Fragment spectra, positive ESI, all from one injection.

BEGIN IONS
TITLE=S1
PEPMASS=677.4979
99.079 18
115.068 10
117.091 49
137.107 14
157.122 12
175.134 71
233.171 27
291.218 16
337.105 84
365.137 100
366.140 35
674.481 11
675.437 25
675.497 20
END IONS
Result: Ion formula probably C40H69O8+. A better scan would help confirm this. RT = 482 s

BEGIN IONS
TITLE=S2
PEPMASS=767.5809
161.092 6
195.136 5
247.171 5
275.200 7 C18H27O2+
339.267 13 C24H35O+
357.279 100 C24H37O2+
358.281 21
713.548 5 C48H73O4+ loss of 3 H2O
714.566 5
731.555 8
749.573 8
765.513 8
765.559 6
767.591 9
END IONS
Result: C48H79O7+; most likely C48H78O7 as [M+H]+. No structure assigned. Likely class: Steroids and steroid derivatives. Estimated probability 0.89. RT = 487 s.
Ranked candidates for C48H78O7 [M+H]+: CC(CCC(=O)OC1CCC2(C)C(C1)CC(O)C1C2CCC2(C)C(C(C)CCC(=O)O)CCC12)C1CCC2C3C(O)CC4CC(O)CCC4(C)C3CCC12C 10%; CC(CCC(=O)OC1CCC2(C)C(CCC3C2CC(O)C2(C)C(C(C)CCC(=O)O)CCC32)C1)C1CCC2C3CCC4CC(O)CCC4(C)C3CC(O)C12C 4%; none of these 86%

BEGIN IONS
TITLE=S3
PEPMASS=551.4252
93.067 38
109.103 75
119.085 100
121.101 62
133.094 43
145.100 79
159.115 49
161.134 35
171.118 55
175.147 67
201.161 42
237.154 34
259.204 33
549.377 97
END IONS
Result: Ion formula probably C40H55O+. RT = 494 s

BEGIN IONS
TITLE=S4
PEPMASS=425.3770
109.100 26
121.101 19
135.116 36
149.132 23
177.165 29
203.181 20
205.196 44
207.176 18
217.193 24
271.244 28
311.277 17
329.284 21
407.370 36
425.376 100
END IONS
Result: Composition C30H49O+; not identified further. RT = 494 s

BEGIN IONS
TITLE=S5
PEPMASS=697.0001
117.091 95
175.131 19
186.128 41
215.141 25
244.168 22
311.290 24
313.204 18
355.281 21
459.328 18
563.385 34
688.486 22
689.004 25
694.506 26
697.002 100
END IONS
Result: Low-mass fragments fit 117.091 C6H13O2+. No formula scored well. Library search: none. RT = 481 s

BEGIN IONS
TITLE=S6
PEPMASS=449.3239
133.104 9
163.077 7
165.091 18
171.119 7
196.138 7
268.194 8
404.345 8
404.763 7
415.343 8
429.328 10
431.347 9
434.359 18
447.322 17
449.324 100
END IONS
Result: Ion formula probably C25H46NaO5+. Another ion of the same compound would help confirm this. RT = 491 s

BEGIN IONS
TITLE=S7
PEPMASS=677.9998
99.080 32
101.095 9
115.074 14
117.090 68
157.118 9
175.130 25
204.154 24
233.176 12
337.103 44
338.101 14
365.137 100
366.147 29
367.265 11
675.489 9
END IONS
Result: Low-mass fragments fit 117.090 C6H13O2+, 99.080 C6H11O+. No formula scored well. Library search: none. RT = 484 s

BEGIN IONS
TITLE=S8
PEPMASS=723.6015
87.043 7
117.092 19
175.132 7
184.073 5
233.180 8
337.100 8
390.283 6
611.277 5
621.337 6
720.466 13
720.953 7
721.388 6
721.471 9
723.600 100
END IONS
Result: Ion formula probably C44H80N2NaO4+. Another ion of the same compound would help confirm this. RT = 489 s

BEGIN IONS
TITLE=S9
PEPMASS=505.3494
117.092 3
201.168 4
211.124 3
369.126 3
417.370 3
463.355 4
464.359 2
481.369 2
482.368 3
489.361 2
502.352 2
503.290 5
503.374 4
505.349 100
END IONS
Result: Ion formula probably C28H50NaO6+. A better scan would help confirm this. RT = 483 s

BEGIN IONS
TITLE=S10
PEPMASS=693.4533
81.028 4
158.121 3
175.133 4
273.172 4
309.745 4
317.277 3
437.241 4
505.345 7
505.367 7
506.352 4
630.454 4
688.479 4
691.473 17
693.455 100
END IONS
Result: Composition C37H66NaO10+; not identified further. A better scan would help confirm this. RT = 487 s

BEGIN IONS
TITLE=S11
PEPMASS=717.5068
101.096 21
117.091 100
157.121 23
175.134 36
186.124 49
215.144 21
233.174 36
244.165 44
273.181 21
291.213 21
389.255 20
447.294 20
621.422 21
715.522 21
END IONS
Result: Low-mass fragments fit 117.091 C6H13O2+, 101.096 C6H13O+. No formula scored well. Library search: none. RT = 493 s

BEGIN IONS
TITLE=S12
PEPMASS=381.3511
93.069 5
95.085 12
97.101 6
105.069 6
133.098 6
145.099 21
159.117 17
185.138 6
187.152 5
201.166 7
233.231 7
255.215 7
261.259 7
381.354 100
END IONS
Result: Low-mass fragments fit 105.069 C8H9+, 97.101 C7H13+, 95.085 C7H11+, 93.069 C7H9+. No formula scored well. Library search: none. RT = 488 s

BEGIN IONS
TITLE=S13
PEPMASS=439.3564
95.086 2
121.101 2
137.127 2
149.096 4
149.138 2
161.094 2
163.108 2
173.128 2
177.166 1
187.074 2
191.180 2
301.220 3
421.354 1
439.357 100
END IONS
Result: Ion formula probably C30H47O2+. RT = 493 s

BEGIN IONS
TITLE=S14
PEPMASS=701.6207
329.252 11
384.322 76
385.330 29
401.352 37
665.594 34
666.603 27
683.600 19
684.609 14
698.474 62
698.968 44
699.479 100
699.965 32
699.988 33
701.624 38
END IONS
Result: Ion formula probably C44H81N2O4+. RT = 489 s

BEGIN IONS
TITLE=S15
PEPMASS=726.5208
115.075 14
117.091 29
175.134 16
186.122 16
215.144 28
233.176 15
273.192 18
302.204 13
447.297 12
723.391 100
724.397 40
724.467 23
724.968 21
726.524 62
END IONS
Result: Low-mass fragments fit 117.091 C6H13O2+, 115.075 C6H11O2+. No formula scored well. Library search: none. RT = 495 s

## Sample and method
Organism: Homo sapiens
Instrument: maXis
Run details: material: feces
Project: Danone fermentation study
Tags: fecal, fermentation, fermented foods
